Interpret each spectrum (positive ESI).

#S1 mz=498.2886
110.0270(100) C2H8NO2S+
92.0165(92) C2H6NOS+
307.2421(27) C23H31+
353.2474(13) C24H33O2+
160.9978(8)
136.0040(8)
95.0853(8) C7H11+
145.9161(7)
410.3017(7)
54.9976(6)
Best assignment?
Best ion formula, uncertain: C26H44NO6S+. Class: Steroids and steroid derivatives. Confidence 0.88. Observed at 236 s.

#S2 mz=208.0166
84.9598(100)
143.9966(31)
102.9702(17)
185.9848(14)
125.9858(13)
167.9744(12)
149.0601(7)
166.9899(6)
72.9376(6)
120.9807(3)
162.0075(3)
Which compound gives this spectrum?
Likely inorganic or metal-containing ion. Confidence 0.80. Observed at 244 s.

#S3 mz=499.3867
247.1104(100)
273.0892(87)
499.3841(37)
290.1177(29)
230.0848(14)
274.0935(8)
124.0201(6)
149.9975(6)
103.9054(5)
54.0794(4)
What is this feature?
Composition C29H52N2NaO3+; not identified further. Another ion of the same compound would help confirm this. Observed at 252 s.

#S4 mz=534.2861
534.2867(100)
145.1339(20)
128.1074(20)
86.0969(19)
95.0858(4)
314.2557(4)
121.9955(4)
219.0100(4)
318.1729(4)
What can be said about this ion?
Fragments with one fitting formula: 145.1339 C7H17N2O+, 128.1074 C7H14NO+, 95.0858 C7H11+, 86.0969 C5H12N+. Often a marker: 86.0969 (leucine or isoleucine immonium); isomers are possible. Observed at 259 s.

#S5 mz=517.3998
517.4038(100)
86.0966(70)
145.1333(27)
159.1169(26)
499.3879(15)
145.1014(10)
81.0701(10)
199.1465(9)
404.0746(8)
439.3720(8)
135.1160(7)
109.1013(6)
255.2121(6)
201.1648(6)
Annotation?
Precursor loses H2O to 499.3879. Fragments with one fitting formula: 159.1169 C12H15+, 145.1014 C11H13+, 109.1013 C8H13+, 86.0966 C5H12N+, 81.0701 C6H9+. Often a marker: 86.0966 (leucine or isoleucine immonium); isomers are possible. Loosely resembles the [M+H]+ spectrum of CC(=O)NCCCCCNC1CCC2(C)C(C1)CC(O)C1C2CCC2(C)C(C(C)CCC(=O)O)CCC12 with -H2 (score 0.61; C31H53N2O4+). Observed at 281 s.

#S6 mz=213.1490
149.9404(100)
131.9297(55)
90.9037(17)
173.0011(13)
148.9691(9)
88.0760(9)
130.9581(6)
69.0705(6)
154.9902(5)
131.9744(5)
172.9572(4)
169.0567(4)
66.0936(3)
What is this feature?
Likely inorganic or metal-containing ion. Confidence 0.80. Observed at 302 s.

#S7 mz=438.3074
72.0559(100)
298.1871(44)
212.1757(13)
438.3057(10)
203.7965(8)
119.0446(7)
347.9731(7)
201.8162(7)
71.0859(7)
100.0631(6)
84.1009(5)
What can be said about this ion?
Fragments with one fitting formula: 71.0859 C5H11+. Observed at 330 s.

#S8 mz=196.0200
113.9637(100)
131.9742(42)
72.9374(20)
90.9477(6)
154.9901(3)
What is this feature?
Likely inorganic or metal-containing ion. Confidence 0.80. Observed at 434 s.

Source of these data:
Organism or sample type: Rattus norvegicus
Acquired on: Q Exactive
Preparation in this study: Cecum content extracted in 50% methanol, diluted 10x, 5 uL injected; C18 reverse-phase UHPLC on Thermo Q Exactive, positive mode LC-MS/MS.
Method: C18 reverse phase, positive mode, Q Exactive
Setting: site MI
Extract: 50% MeOH
Material: cecum
Data set: CMI - SEED - Cecum Metabolomics
Repository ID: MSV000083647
